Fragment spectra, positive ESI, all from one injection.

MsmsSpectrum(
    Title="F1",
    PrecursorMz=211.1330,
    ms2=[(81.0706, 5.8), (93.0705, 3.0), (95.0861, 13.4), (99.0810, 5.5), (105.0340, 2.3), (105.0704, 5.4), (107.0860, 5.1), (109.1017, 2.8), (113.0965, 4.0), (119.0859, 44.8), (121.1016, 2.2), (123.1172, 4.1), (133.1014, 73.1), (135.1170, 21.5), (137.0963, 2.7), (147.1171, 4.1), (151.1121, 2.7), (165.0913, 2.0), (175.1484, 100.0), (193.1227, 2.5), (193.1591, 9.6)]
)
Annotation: C12H19O3+; most likely C12H18O3 as [M+H]+. No structure assigned. Estimated probability 0.75. Observed at 11.3 min.
Peaks: 81.0706 = C6H9+ | 95.0861 = C7H11+ | 99.0810 = C6H11O+ | 105.0704 = C8H9+ | 107.0860 = C8H11+ | 113.0965 = C7H13O+ (C5H6O2 lost) | 119.0859 = C9H11+ (C3H8O3 lost) | 123.1172 = C9H15+ (C3H4O3 lost) | 133.1014 = C10H13+ (C2H6O3 lost) | 135.1170 = C10H15+ (C2H4O3 lost) | 147.1171 = C11H15+ (CH2O2 + H2O lost)

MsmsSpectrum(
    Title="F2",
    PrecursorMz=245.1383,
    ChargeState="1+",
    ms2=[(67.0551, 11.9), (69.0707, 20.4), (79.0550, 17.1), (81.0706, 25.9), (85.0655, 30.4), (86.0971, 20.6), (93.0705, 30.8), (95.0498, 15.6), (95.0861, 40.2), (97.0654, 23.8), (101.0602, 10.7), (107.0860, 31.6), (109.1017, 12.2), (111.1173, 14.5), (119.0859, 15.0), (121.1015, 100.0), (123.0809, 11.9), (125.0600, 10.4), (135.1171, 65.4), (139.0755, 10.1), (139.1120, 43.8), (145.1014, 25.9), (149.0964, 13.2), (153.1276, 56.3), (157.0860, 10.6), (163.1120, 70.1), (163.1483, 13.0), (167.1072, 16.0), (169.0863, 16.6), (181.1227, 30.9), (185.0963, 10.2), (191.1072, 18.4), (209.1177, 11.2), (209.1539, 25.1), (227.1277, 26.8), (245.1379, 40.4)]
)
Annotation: Losses from the precursor: H2O to 227.1277, 2 H2O to 209.1177, 3 H2O to 191.1072, CH2O2 + H2O to 181.1227. Small ions: 135.1171 C10H15+, 121.1015 C9H13+, 111.1173 C8H15+, 109.1017 C8H13+, 107.0860 C8H11+, 101.0602 C5H9O2+, 97.0654 C6H9O+, 95.0861 C7H11+, 95.0498 C6H7O+, 93.0705 C7H9+, 86.0971 C5H12N+, 85.0655 C5H9O+, 81.0706 C6H9+, 79.0550 C6H7+, 69.0707 C5H9+, 67.0551 C5H7+. Possible markers: 86.0971 (leucine or isoleucine immonium). Observed at 11.3 min.

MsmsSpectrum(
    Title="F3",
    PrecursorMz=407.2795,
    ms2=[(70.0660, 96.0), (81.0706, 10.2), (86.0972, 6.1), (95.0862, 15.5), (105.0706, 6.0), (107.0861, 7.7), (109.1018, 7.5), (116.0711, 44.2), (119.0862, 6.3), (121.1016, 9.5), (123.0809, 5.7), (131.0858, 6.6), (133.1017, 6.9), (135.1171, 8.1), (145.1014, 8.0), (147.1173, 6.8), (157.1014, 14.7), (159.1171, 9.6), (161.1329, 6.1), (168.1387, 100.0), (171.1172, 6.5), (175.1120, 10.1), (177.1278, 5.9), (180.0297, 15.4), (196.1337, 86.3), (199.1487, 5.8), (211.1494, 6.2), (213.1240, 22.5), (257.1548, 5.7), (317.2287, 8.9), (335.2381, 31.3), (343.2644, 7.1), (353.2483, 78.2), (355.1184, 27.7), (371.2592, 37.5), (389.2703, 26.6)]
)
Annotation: Losses from the precursor: H2O to 389.2703, 2 H2O to 371.2592, 3 H2O to 353.2483. Small ions: 171.1172 C13H15+, 161.1329 C12H17+, 159.1171 C12H15+, 157.1014 C12H13+, 147.1173 C11H15+, 145.1014 C11H13+, 135.1171 C10H15+, 133.1017 C10H13+, 131.0858 C10H11+, 121.1016 C9H13+, 119.0862 C9H11+, 116.0711 C5H10NO2+, 109.1018 C8H13+, 107.0861 C8H11+, 105.0706 C8H9+, 95.0862 C7H11+, 86.0972 C5H12N+, 81.0706 C6H9+, 70.0660 C4H8N+. Possible markers: 70.0660 (proline immonium). Observed at 11.5 min.

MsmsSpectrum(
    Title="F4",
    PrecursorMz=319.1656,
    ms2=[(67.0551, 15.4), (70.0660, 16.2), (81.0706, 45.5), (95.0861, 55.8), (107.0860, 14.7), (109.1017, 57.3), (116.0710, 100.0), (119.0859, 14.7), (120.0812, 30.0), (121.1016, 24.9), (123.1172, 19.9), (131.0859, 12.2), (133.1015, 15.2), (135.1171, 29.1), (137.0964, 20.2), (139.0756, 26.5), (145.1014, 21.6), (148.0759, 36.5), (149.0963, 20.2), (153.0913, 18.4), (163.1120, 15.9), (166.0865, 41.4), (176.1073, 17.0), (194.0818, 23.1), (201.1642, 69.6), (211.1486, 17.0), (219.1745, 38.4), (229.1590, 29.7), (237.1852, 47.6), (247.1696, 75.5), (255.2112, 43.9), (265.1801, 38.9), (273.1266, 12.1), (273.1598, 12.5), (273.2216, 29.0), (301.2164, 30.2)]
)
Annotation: C17H23N2O4+; most likely C17H22N2O4 as [M+H]+. No structure assigned. Likely class: Carboxylic acids and derivatives. Estimated probability 0.80. Observed at 11.5 min.
Peaks: 67.0551 = C5H7+ | 70.0660 = C4H8N+ | 81.0706 = C6H9+ | 95.0861 = C7H11+ | 107.0860 = C8H11+ | 109.1017 = C8H13+ | 116.0710 = C5H10NO2+ | 119.0859 = C9H11+ | 120.0812 = C8H10N+ | 121.1016 = C9H13+ | 123.1172 = C9H15+ | 131.0859 = C10H11+ | 133.1015 = C10H13+ | 135.1171 = C10H15+ | 137.0964 = C9H13O+ | 139.0756 = C8H11O2+ | 145.1014 = C11H13+ | 148.0759 = C9H10NO+ | 149.0963 = C10H13O+ | 153.0913 = C9H13O2+ | 163.1120 = C11H15O+ | 166.0865 = C9H12NO2+ | 176.1073 = C11H14NO+ | 194.0818 = C10H12NO3+ | 201.1642 = C15H21+ | 211.1486 = C16H19+ | 219.1745 = C15H23O+ (C2N2O3 lost) | 229.1590 = C16H21O+ (CH2N2O3 lost) | 247.1696 = C16H23O2+ (CN2O2 lost) | 273.1598 = C16H21N2O2+ (CH2O2 lost)

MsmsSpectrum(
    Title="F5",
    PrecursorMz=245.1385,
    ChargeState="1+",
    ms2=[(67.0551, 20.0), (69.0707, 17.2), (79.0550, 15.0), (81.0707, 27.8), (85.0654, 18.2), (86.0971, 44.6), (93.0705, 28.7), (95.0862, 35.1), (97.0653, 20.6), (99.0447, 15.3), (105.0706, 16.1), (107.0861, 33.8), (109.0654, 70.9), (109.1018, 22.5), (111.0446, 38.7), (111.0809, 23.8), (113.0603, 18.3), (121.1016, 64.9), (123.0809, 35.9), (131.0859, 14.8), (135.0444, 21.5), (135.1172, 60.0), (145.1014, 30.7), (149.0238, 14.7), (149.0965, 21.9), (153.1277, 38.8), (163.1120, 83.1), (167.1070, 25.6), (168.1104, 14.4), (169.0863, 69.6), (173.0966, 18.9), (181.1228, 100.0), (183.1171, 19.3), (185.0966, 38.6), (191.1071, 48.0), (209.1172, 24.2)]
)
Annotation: Losses from the precursor: 2 H2O to 209.1172, 3 H2O to 191.1071, CH2O2 + H2O to 181.1228. Small ions: 135.1172 C10H15+, 121.1016 C9H13+, 113.0603 C6H9O2+, 111.0809 C7H11O+, 111.0446 C6H7O2+, 109.1018 C8H13+, 109.0654 C7H9O+, 107.0861 C8H11+, 105.0706 C8H9+, 99.0447 C5H7O2+, 97.0653 C6H9O+, 95.0862 C7H11+, 93.0705 C7H9+, 86.0971 C5H12N+, 85.0654 C5H9O+, 81.0707 C6H9+, 79.0550 C6H7+, 69.0707 C5H9+, 67.0551 C5H7+. Possible markers: 86.0971 (leucine or isoleucine immonium). Observed at 11.5 min.

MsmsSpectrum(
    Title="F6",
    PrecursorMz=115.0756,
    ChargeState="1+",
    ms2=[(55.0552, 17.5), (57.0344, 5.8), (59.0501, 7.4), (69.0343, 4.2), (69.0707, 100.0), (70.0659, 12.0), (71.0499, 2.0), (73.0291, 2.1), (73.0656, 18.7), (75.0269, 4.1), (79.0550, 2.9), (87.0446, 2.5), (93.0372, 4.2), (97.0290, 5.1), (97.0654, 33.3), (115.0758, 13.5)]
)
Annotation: Losses from the precursor: H2O to 97.0654, C2H2O to 73.0656, CH2O2 to 69.0707, C2H4O2 to 55.0552. Small ions: 97.0654 C6H9O+, 73.0656 C4H9O+, 70.0659 C4H8N+, 69.0707 C5H9+, 59.0501 C3H7O+, 57.0344 C3H5O+, 55.0552 C4H7+. Observed at 11.6 min.

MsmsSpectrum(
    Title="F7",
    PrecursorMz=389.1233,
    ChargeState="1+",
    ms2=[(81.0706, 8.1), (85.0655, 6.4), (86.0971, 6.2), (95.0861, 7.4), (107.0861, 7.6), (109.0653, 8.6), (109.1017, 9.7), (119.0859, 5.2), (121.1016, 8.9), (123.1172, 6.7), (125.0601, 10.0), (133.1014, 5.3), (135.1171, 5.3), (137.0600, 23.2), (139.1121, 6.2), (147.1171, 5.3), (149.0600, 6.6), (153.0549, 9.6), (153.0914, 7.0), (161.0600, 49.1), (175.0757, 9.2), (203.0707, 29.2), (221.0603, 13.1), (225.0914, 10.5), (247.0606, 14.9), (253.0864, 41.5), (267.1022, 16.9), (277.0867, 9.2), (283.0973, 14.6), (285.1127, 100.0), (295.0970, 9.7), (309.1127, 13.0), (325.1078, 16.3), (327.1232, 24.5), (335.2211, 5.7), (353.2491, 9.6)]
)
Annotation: C20H21O8+; most likely C20H20O8 as [M+H]+. No structure assigned. Estimated probability 0.85. Observed at 11.7 min.
Peaks: 81.0706 = C6H9+ | 85.0655 = C5H9O+ | 95.0861 = C7H11+ | 107.0861 = C8H11+ | 109.0653 = C7H9O+ | 109.1017 = C8H13+ | 119.0859 = C9H11+ | 121.1016 = C9H13+ | 123.1172 = C9H15+ | 125.0601 = C7H9O2+ | 133.1014 = C10H13+ | 135.1171 = C10H15+ | 137.0600 = C8H9O2+ | 139.1121 = C9H15O+ | 147.1171 = C11H15+ | 149.0600 = C9H9O2+ | 153.0549 = C8H9O3+ | 153.0914 = C9H13O2+ | 161.0600 = C10H9O2+ | 175.0757 = C11H11O2+ | 203.0707 = C12H11O3+ | 221.0603 = C15H9O2+ | 225.0914 = C15H13O2+ | 247.0606 = C13H11O5+ | 253.0864 = C16H13O3+ | 267.1022 = C17H15O3+ | 277.0867 = C18H13O3+ | 283.0973 = C17H15O4+ | 285.1127 = C17H17O4+ | 295.0970 = C18H15O4+ (C2H6O4 lost) | 309.1127 = C19H17O4+ (CH4O4 lost) | 325.1078 = C19H17O5+ (CH2O2 + H2O lost) | 327.1232 = C19H19O5+ (CH2O3 lost)
Candidates for C20H20O8 [M+H]+, with the chance of each: COc1cc(C2OC(O)C3C(c4ccc(O)c(OC)c4)OC(=O)C23)ccc1O (0.11) | other (0.89)

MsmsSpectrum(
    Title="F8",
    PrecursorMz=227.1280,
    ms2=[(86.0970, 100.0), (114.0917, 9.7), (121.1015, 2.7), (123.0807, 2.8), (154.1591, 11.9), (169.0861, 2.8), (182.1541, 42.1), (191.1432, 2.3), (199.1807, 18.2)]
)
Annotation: Small ions: 86.0970 C5H12N+. Possible markers: 86.0970 (leucine or isoleucine immonium). Observed at 11.7 min.

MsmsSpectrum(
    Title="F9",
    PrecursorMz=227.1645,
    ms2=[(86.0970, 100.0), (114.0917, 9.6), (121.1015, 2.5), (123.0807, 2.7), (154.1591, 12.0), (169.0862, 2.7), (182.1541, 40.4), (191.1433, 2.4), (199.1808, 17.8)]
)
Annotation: Small ions: 154.1591 C10H20N+. Observed at 11.7 min.

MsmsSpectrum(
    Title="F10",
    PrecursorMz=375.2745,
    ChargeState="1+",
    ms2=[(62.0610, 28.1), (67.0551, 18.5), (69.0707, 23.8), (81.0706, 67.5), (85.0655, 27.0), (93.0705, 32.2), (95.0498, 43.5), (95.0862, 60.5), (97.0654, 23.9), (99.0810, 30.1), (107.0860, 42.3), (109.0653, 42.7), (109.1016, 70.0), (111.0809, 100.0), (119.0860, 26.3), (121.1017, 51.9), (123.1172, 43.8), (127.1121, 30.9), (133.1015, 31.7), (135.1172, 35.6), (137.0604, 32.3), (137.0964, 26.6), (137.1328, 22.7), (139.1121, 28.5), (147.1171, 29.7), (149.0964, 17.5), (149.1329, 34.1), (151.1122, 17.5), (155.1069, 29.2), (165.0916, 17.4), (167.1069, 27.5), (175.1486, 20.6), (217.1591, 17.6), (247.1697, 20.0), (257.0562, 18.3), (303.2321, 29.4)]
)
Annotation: C20H39O6+; most likely C20H38O6 as [M+H]+. No structure assigned. Estimated probability 0.80. Observed at 11.7 min.
Peaks: 67.0551 = C5H7+ | 69.0707 = C5H9+ | 81.0706 = C6H9+ | 85.0655 = C5H9O+ | 93.0705 = C7H9+ | 95.0498 = C6H7O+ | 95.0862 = C7H11+ | 97.0654 = C6H9O+ | 99.0810 = C6H11O+ | 107.0860 = C8H11+ | 109.0653 = C7H9O+ | 109.1016 = C8H13+ | 111.0809 = C7H11O+ | 119.0860 = C9H11+ | 121.1017 = C9H13+ | 123.1172 = C9H15+ | 127.1121 = C8H15O+ | 133.1015 = C10H13+ | 135.1172 = C10H15+ | 137.0604 = C8H9O2+ | 137.0964 = C9H13O+ | 137.1328 = C10H17+ | 139.1121 = C9H15O+ | 147.1171 = C11H15+ | 149.0964 = C10H13O+ | 149.1329 = C11H17+ | 151.1122 = C10H15O+ | 155.1069 = C9H15O2+ | 165.0916 = C10H13O2+ | 167.1069 = C10H15O2+ | 175.1486 = C13H19+ | 303.2321 = C20H31O2+ (H8O4 lost)

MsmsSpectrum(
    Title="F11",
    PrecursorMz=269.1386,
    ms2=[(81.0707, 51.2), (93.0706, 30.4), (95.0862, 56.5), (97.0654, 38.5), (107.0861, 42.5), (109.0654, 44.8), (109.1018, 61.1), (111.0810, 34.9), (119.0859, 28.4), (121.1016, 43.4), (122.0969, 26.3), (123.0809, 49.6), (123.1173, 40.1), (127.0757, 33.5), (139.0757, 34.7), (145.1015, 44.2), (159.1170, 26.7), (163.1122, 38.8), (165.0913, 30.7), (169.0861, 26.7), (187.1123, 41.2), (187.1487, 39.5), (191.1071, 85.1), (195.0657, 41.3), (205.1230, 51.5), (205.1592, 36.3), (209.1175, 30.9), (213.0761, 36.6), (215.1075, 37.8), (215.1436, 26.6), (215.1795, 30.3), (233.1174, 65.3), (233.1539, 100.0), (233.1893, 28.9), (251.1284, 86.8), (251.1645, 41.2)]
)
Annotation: Ion formula probably C14H21O5+. Estimated probability 0.83. Observed at 11.8 min.
Peaks: 81.0707 = C6H9+ | 93.0706 = C7H9+ | 95.0862 = C7H11+ | 97.0654 = C6H9O+ | 107.0861 = C8H11+ | 109.0654 = C7H9O+ | 109.1018 = C8H13+ | 111.0810 = C7H11O+ | 119.0859 = C9H11+ | 121.1016 = C9H13+ | 123.0809 = C8H11O+ | 123.1173 = C9H15+ | 127.0757 = C7H11O2+ | 139.0757 = C8H11O2+ | 145.1015 = C11H13+ | 159.1170 = C12H15+ | 163.1122 = C11H15O+ | 165.0913 = C10H13O2+ | 169.0861 = C9H13O3+ | 187.1123 = C13H15O+ (CH6O4 lost) | 191.1071 = C12H15O2+ (C2H6O3 lost) | 195.0657 = C10H11O4+ (C4H10O lost) | 205.1230 = C13H17O2+ (CH2O2 + H2O lost) | 209.1175 = C12H17O3+ (C2H4O2 lost) | 213.0761 = C10H13O5+ (C4H8 lost) | 215.1075 = C14H15O2+ (3 H2O lost) | 233.1174 = C14H17O3+ (2 H2O lost) | 251.1284 = C14H19O4+ (H2O lost)
Candidates for C14H20O5 [M+H]+, with the chance of each: CC1C(=O)OC2OC3(C)CCC4CCCC1C42OO3 (0.10) | CC1CCC2C(C)C(=O)OC3OC4CCC1C32OO4 (0.05) | CC1CCC2C(C)C(=O)OC3OC4(C)CC1C32OO4 (0.04) | other (0.81)

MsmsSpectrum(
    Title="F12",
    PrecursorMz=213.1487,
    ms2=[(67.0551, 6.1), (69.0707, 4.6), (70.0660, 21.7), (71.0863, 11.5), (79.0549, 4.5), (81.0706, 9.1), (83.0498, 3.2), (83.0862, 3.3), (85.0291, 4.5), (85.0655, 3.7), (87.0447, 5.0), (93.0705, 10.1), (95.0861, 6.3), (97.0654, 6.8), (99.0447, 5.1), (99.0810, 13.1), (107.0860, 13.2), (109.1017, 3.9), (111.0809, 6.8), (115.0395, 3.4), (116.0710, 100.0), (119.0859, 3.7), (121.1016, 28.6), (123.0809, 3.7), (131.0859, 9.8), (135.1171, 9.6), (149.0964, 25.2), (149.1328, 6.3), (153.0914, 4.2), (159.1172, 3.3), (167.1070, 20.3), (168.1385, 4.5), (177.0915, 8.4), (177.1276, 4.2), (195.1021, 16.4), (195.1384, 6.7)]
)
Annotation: Losses from the precursor: C2H6O to 167.1070. Small ions: 149.1328 C11H17+, 135.1171 C10H15+, 121.1016 C9H13+, 111.0809 C7H11O+, 107.0860 C8H11+, 99.0810 C6H11O+, 99.0447 C5H7O2+, 97.0654 C6H9O+, 95.0861 C7H11+, 93.0705 C7H9+, 87.0447 C4H7O2+, 81.0706 C6H9+, 71.0863 C5H11+, 67.0551 C5H7+. Observed at 11.8 min.

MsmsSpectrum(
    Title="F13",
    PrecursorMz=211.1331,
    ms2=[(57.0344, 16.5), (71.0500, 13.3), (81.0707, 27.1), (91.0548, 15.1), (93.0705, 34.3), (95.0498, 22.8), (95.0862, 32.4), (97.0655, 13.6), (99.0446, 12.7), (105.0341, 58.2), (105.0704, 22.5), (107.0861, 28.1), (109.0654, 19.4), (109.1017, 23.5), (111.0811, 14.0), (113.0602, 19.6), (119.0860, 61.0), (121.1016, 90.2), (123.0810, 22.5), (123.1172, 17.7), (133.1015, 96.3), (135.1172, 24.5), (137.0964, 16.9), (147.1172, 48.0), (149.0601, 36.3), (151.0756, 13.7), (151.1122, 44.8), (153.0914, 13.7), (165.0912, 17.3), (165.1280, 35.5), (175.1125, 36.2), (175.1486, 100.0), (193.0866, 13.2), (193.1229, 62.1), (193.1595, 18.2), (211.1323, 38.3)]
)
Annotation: Ion formula C12H19O3+; adduct and structure open. Estimated probability 1.00. Observed at 11.8 min.
Peaks: 57.0344 = C3H5O+ | 71.0500 = C4H7O+ | 81.0707 = C6H9+ | 91.0548 = C7H7+ | 93.0705 = C7H9+ | 95.0498 = C6H7O+ | 95.0862 = C7H11+ | 97.0655 = C6H9O+ | 99.0446 = C5H7O2+ | 105.0341 = C7H5O+ | 105.0704 = C8H9+ | 107.0861 = C8H11+ | 109.0654 = C7H9O+ | 109.1017 = C8H13+ | 111.0811 = C7H11O+ | 113.0602 = C6H9O2+ (C6H10O lost) | 119.0860 = C9H11+ (C3H8O3 lost) | 121.1016 = C9H13+ (C3H6O3 lost) | 123.0810 = C8H11O+ (C4H8O2 lost) | 123.1172 = C9H15+ (C3H4O3 lost) | 133.1015 = C10H13+ (C2H6O3 lost) | 135.1172 = C10H15+ (C2H4O3 lost) | 137.0964 = C9H13O+ (C3H6O2 lost) | 147.1172 = C11H15+ (CH2O2 + H2O lost) | 149.0601 = C9H9O2+ (C3H10O lost) | 151.0756 = C9H11O2+ (C3H8O lost) | 151.1122 = C10H15O+ (C2H4O2 lost) | 153.0914 = C9H13O2+ (C3H6O lost) | 165.0912 = C10H13O2+ (C2H6O lost) | 165.1280 = C11H17O+ (CH2O2 lost) | 175.1125 = C12H15O+ (2 H2O lost) | 193.1229 = C12H17O2+ (H2O lost) | 211.1323 = precursor

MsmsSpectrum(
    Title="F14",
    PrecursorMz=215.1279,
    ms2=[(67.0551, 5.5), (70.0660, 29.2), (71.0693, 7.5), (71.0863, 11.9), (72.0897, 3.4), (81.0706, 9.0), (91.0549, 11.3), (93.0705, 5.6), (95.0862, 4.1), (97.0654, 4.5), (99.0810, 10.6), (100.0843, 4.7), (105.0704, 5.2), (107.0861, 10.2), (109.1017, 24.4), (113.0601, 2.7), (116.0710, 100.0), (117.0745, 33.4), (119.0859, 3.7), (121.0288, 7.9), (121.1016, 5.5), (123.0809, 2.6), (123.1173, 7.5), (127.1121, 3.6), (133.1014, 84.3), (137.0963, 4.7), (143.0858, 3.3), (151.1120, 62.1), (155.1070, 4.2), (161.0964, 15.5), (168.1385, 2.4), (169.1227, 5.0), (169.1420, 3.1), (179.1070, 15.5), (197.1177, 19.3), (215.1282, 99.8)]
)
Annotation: Losses from the precursor: H2O to 197.1177, 2 H2O to 179.1070, 3 H2O to 161.0964, CH2O2 + H2O to 151.1120. Small ions: 123.1173 C9H15+, 121.1016 C9H13+, 109.1017 C8H13+, 107.0861 C8H11+, 99.0810 C6H11O+, 93.0705 C7H9+, 81.0706 C6H9+, 71.0863 C5H11+, 70.0660 C4H8N+, 67.0551 C5H7+. Possible markers: 70.0660 (proline immonium). Observed at 11.8 min.

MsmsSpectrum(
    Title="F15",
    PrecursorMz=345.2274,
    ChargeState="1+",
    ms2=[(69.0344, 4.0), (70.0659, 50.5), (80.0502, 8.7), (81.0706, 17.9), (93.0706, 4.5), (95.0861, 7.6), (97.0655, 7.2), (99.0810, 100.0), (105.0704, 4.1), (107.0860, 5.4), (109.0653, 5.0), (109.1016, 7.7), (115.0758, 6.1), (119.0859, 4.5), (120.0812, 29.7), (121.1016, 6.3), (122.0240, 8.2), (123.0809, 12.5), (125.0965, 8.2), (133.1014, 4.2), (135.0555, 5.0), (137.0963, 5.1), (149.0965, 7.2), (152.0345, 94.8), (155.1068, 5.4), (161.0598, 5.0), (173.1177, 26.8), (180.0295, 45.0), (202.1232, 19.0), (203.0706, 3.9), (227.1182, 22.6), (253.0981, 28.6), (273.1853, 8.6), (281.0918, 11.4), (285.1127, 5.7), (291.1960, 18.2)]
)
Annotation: Losses from the precursor: 3 H2O to 291.1960. Small ions: 121.1016 C9H13+, 120.0812 C8H10N+, 115.0758 C6H11O2+, 109.1016 C8H13+, 109.0653 C7H9O+, 107.0860 C8H11+, 99.0810 C6H11O+, 97.0655 C6H9O+, 95.0861 C7H11+, 81.0706 C6H9+, 80.0502 C5H6N+, 70.0659 C4H8N+. Possible markers: 120.0812 (phenylalanine immonium), 70.0659 (proline immonium). Observed at 11.9 min.

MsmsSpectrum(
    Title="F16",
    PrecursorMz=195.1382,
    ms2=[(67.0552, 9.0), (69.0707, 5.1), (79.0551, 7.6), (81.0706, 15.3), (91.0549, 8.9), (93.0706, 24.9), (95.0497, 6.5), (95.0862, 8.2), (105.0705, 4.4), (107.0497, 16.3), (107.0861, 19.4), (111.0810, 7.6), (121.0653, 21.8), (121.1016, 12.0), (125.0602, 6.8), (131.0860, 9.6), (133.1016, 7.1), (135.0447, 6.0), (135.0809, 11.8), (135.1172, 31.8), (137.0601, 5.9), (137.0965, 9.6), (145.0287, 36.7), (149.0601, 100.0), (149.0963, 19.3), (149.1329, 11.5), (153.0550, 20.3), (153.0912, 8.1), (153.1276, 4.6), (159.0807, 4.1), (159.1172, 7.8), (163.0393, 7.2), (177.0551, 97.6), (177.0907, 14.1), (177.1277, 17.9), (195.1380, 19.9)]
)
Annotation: Ion formula C12H19O2+; adduct and structure open. Observed at 11.9 min.

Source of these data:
Species: Mus musculus
MS platform: Q-Exactive
Study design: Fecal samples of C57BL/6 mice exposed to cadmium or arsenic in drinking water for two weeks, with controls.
Sample metadata: medium: drinking water; material: feces; time: 2 weeks exposure; method: nanoLC Q-Exactive positive DDA; strain: C57BL/6
Title: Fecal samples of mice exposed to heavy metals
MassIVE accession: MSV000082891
